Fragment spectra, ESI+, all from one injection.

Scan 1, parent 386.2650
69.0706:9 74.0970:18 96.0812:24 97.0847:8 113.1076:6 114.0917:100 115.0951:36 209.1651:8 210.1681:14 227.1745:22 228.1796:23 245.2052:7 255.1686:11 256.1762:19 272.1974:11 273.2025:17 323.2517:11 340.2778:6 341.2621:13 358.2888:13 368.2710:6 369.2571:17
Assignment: Ion C19H36N3O5+, likely [M+H]+ of C19H35N3O5; structure open. Eluted at 137 s.

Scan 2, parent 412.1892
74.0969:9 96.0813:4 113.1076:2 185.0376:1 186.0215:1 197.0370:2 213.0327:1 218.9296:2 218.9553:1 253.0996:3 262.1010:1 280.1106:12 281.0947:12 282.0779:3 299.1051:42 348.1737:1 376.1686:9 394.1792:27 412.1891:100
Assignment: Reads as iron adduct ion (FeC18H34N3O4+). Confidence 0.64. Eluted at 139 s.

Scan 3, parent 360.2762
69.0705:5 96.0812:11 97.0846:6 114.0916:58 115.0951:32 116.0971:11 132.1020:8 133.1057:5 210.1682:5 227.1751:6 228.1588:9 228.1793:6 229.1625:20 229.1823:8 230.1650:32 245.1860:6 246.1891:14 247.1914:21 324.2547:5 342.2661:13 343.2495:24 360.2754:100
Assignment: Precursor loses NH3 to 343.2495, H2O to 342.2661. Ion formula probably C19H38NO5+. Eluted at 139 s.

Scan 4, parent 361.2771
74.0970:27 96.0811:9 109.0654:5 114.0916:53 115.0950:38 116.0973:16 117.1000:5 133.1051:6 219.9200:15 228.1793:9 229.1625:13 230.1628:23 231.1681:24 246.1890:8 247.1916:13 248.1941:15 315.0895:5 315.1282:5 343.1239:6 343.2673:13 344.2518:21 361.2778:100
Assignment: Precursor loses NH3 to 344.2518, H2O to 343.2673. Ion formula probably C19H38NO5+. What was isolated is the M+1 isotope of that ion. Eluted at 139 s.

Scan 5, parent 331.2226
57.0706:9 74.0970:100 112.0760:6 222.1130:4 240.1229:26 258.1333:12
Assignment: Ranked ion formulas (unconfirmed): C16H31N2O5+ (score 0.67, explains 70%). Top candidate: [M+H]+ of C16H30N2O5. Under C16H31N2O5+: fragment formulas: 258.1333 C12H20NO5+, 112.0760 C6H10NO+, 74.0970 C4H12N+, 57.0706 C4H9+. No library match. Eluted at 140 s.

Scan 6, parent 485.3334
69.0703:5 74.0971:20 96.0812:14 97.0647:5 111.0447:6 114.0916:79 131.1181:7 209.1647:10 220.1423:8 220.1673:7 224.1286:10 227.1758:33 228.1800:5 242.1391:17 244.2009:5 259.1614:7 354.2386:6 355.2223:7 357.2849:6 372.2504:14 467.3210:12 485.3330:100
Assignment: Ion C24H45N4O6+, likely [M+H]+ of C24H44N4O6; structure open. Confidence 0.84. Eluted at 146 s.

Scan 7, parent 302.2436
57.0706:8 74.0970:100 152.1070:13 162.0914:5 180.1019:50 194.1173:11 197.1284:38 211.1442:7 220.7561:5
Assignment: Fragments with one fitting formula: 152.1070 C9H14NO+, 74.0970 C4H12N+. Ranked ion formulas (unconfirmed): C15H32N3O3+ (score 0.14, explains 43%). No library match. Eluted at 146 s.

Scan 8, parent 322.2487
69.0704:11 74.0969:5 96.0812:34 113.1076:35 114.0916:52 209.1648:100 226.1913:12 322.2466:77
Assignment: Fragments with one fitting formula: 114.0916 C6H12NO+, 113.1076 C6H13N2+, 96.0812 C6H10N+, 69.0704 C5H9+. Ranked ion formulas (unconfirmed): C18H32N3O2+ (score 0.75, explains 73%). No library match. Eluted at 147 s.

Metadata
Source given for the study: environmental samples
Mass spectrometer: Q Exactive
Study design: Marine dissolved organic matter was solid-phase extracted (PPL) from seawater samples collected during the EXPORTS field campaign, including CTD casts and shipboard incubation experiments.
Sample metadata: setting: shipboard incubation experiment; method: LC-MS/MS positive mode, Q Exactive; time: start (T0); material: seawater dissolved organic matter (PPL extract); depth: 5m
Title: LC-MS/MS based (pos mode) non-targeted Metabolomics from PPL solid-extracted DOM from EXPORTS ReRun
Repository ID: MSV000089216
